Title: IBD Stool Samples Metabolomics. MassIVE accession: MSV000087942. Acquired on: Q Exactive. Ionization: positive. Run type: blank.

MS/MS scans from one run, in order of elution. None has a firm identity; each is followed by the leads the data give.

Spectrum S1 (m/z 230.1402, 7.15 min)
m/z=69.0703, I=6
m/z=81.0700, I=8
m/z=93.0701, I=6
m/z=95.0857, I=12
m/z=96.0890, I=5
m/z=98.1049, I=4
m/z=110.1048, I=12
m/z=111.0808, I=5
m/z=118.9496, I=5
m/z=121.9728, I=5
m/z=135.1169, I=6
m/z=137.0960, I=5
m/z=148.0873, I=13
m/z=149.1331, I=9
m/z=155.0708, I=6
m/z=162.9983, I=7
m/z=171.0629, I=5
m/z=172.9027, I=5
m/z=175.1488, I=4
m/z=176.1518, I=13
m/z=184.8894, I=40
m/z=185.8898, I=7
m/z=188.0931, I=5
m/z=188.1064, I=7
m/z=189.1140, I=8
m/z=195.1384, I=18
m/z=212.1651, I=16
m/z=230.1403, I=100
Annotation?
Neutral losses: C3H6 to 188.0931. Ion formula probably C12H16N5+. Another ion of the same compound would help confirm this.

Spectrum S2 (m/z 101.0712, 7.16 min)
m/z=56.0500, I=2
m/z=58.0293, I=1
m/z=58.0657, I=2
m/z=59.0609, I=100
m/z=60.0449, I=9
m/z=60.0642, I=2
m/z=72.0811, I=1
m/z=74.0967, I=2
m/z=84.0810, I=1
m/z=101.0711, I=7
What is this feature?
Neutral losses: C2H2O to 59.0609. Likely formula C4H8N2O ([M+H]+, ion C4H9N2O+).

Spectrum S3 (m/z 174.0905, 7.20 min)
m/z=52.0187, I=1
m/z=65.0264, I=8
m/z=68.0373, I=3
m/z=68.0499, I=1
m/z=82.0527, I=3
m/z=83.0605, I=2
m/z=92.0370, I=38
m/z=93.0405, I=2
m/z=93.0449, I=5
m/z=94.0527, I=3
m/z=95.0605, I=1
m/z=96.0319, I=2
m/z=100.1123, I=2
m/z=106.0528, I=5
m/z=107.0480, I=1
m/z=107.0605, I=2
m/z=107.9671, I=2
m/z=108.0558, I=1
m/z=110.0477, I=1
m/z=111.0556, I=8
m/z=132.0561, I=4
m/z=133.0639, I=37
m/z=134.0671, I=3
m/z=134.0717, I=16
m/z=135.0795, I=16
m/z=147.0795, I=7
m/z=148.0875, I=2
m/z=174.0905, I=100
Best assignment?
Neutral losses: HCN to 147.0795. By mass alone: 134.0717 C7H8N3+, 132.0561 C7H6N3+, 107.0605 C6H7N2+.

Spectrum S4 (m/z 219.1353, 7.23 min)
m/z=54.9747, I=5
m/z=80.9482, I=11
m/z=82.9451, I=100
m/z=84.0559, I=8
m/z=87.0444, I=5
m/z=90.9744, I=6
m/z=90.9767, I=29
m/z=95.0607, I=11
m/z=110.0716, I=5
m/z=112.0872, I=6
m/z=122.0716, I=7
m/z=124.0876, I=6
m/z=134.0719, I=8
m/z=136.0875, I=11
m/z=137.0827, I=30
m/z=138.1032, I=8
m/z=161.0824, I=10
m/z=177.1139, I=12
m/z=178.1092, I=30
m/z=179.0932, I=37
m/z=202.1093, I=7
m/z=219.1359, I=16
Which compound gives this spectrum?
The ion is C10H15N6+. Another ion of the same compound would help confirm this. Much of the strong signal is not assigned to this ion.

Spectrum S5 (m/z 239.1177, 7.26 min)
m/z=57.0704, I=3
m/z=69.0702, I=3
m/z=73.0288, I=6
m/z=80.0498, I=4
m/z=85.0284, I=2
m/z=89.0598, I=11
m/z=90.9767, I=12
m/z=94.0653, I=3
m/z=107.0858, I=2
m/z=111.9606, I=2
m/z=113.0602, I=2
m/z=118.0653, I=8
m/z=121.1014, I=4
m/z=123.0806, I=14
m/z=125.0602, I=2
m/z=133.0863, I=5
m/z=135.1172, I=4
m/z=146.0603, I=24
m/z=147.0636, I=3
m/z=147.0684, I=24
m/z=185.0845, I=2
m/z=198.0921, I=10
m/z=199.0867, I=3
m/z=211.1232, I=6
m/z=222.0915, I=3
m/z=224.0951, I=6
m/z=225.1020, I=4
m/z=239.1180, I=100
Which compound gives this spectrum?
Neutral losses: NH3 to 222.0915, CO to 211.1232. Ion formula probably C15H15N2O+. A better scan would help confirm this.

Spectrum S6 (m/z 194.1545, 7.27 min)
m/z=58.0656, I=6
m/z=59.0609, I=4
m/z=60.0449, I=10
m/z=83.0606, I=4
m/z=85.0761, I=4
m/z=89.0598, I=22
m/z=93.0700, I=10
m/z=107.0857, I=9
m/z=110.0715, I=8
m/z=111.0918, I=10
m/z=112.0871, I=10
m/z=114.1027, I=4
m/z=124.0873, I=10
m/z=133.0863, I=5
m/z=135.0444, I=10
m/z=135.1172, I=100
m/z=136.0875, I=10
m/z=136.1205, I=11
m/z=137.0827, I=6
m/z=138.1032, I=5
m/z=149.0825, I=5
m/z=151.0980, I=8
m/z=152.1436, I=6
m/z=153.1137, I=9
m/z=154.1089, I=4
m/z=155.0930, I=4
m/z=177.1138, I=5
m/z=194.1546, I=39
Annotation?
Ion formula probably C12H20NO+. Another ion of the same compound would help confirm this.

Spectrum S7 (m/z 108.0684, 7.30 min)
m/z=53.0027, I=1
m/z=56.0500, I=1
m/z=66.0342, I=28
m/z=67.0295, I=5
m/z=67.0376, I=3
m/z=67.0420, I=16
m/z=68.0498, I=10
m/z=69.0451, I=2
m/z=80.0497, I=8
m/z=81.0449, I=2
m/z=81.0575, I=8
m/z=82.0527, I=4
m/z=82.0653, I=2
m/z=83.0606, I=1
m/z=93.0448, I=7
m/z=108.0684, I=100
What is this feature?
Neutral losses: HCN to 81.0575. By mass alone: 80.0497 C5H6N+, 68.0498 C4H6N+, 66.0342 C4H4N+.

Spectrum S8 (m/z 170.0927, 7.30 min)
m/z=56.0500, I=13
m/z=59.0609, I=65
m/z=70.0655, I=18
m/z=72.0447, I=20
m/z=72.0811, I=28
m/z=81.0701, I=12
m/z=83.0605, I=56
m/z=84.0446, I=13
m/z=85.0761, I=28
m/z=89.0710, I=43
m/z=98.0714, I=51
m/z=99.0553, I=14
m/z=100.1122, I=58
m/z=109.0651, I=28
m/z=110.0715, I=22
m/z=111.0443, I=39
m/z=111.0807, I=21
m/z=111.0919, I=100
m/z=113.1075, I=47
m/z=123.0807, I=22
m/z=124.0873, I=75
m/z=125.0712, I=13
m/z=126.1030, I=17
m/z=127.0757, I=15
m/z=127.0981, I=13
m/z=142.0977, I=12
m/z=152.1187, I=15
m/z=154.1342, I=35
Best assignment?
Neutral losses: CO2 to 126.1030, CH3NO to 125.0712, CH2O2 to 124.0873, C2H4O2 to 110.0715. Likely formula C7H11N3O2 ([M+H]+, ion C7H12N3O2+).
Structure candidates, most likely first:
1-Methyl-L-histidine, Cn1cnc(CC(N)C(=O)O)c1 as [M+H]+ (0.06)
3-methylhistidine, C[n+]1c[nH]cc1CC(N)C(=O)O as [M+H]+ (0.06)
2-(1H-imidazol-5-ylmethylamino)propanoic acid, CC(NCc1cnc[nH]1)C(=O)O as [M+H]+ (0.04)
other (0.84)

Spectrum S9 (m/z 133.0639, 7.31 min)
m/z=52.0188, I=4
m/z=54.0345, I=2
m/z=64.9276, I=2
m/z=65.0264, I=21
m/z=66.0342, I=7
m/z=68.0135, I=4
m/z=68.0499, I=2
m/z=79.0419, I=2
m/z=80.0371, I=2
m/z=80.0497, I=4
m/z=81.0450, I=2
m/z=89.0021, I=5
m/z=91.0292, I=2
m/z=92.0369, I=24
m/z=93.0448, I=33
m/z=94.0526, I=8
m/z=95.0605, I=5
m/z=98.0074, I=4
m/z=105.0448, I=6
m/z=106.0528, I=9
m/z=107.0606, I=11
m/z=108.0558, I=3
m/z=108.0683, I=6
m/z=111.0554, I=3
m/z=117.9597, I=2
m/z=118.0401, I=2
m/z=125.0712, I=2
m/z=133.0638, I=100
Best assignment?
Neutral losses: HCN to 106.0528. By mass alone: 105.0448 C6H5N2+, 93.0448 C5H5N2+, 66.0342 C4H4N+.

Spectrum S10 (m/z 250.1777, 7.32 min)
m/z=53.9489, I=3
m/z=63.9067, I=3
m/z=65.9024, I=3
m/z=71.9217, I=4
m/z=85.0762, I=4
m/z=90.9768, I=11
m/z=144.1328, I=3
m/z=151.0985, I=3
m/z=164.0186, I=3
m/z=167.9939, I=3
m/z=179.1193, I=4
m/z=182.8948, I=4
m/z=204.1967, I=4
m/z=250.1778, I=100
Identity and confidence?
The ion is C13H25NNaO2+. A better scan would help confirm this.

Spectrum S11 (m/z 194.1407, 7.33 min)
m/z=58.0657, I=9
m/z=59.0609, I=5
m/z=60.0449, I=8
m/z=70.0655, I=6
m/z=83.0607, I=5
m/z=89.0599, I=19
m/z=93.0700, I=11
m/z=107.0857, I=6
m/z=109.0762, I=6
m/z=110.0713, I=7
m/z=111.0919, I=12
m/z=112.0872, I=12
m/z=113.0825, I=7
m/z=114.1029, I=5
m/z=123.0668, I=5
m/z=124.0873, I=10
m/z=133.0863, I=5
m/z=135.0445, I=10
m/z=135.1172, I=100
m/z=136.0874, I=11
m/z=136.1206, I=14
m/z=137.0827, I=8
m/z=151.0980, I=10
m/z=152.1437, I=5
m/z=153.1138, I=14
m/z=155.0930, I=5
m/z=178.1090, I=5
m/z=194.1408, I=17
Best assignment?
The ion is C9H16N5+. Another ion of the same compound would help confirm this. Much of the strong signal is not assigned to this ion.

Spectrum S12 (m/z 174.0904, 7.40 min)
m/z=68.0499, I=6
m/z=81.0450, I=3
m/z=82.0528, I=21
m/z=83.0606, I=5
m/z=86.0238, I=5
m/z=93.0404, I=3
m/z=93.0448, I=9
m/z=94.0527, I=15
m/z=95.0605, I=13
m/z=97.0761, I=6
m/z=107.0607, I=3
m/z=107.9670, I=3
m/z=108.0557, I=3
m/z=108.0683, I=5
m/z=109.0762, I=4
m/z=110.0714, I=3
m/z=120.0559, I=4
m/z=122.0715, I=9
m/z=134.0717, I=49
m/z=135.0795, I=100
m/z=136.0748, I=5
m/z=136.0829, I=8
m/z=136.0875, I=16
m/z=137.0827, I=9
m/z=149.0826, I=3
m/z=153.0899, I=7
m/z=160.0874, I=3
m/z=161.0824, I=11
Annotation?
By mass alone: 161.0824 C8H9N4+, 134.0717 C7H8N3+, 97.0761 C5H9N2+.

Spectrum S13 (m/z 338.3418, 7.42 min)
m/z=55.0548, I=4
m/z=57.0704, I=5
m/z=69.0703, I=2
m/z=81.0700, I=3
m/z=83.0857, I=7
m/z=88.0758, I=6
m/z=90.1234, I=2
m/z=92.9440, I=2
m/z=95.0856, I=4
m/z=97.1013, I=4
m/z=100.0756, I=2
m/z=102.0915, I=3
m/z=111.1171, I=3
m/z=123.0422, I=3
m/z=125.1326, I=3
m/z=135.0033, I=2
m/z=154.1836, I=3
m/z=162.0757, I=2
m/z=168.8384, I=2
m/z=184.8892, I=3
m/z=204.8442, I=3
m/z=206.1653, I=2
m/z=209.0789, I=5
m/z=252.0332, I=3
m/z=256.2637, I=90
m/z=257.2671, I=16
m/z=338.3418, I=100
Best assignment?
Likely N-cyclohexylhexadecanamide, CCCCCCCCCCCCCCCC(=O)NC1CCCCC1 or a close isomer (C22H43NO, [M+H]+). Likely class: Fatty Acyls.
Structure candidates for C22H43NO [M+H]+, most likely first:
N-cyclohexylhexadecanamide, CCCCCCCCCCCCCCCC(=O)NC1CCCCC1 (0.72)
other (0.28)

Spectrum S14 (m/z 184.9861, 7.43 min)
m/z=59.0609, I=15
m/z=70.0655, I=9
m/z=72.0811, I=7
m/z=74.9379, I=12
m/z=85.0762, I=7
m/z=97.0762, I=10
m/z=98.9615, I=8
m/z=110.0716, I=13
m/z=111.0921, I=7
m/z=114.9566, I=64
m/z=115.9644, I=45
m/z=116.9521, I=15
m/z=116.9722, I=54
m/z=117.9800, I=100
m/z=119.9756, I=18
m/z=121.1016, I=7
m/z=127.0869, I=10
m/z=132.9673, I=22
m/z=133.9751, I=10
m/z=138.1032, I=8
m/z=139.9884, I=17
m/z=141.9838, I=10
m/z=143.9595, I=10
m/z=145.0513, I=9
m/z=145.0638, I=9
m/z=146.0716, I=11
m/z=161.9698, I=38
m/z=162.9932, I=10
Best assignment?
Reads as inorganic or metal-containing ion. A better scan would help confirm this.

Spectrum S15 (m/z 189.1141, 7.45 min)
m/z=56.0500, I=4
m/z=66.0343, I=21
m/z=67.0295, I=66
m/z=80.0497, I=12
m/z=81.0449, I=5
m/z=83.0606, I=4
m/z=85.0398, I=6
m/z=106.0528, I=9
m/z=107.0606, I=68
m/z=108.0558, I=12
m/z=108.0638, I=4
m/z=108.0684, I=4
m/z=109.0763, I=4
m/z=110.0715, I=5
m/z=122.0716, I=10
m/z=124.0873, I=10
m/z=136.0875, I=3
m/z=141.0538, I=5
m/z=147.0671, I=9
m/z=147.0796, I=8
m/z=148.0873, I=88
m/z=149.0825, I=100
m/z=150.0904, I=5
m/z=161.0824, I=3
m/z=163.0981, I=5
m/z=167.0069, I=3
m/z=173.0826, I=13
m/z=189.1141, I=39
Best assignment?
Ion formula probably C10H13N4+.

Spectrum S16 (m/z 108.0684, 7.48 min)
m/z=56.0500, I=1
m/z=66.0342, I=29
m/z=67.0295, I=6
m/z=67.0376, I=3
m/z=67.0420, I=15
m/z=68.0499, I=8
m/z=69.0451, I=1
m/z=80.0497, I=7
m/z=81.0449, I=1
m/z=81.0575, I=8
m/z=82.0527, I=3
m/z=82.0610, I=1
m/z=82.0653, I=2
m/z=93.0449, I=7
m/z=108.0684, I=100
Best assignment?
Neutral losses: HCN to 81.0575. By mass alone: 93.0449 C5H5N2+, 68.0499 C4H6N+, 66.0342 C4H4N+.

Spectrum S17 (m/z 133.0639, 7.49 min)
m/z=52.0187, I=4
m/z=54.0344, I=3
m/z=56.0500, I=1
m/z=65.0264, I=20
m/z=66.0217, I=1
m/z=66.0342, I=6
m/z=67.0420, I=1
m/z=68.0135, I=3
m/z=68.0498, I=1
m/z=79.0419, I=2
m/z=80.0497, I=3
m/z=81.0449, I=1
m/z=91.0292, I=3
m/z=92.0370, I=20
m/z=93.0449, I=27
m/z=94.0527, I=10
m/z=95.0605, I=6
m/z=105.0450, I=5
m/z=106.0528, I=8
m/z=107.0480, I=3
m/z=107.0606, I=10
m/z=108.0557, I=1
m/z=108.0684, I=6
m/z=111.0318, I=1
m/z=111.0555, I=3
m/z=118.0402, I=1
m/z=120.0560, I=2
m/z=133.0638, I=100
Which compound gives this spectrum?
Neutral losses: HCN to 106.0528. By mass alone: 105.0450 C6H5N2+, 93.0449 C5H5N2+, 66.0342 C4H4N+.

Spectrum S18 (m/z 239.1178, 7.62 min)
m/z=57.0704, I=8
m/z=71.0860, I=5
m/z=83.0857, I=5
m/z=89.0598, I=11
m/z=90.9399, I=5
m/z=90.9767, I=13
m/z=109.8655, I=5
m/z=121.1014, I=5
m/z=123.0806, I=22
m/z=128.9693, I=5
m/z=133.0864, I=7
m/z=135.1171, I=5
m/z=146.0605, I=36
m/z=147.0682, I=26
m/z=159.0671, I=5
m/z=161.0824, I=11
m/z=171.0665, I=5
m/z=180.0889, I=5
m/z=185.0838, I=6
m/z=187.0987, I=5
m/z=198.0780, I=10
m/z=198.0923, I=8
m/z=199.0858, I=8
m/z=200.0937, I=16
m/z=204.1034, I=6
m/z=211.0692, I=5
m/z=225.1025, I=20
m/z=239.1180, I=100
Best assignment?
Ion formula probably C15H15N2O+. A better scan would help confirm this.

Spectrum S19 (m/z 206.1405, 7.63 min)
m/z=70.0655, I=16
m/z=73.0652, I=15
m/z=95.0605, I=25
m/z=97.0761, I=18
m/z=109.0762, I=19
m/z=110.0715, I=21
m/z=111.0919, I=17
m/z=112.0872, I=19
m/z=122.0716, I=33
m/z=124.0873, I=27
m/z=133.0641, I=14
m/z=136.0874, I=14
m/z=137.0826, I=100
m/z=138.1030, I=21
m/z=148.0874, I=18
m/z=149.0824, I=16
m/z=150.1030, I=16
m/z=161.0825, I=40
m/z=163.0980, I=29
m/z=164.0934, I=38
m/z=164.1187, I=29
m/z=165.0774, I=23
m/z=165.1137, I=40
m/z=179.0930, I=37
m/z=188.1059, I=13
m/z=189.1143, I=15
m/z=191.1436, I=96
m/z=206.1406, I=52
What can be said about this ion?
Neutral losses: NH3 to 189.1143, C3H6 to 164.0934, C2H7N to 161.0825. Ion formula probably C10H16N5+.
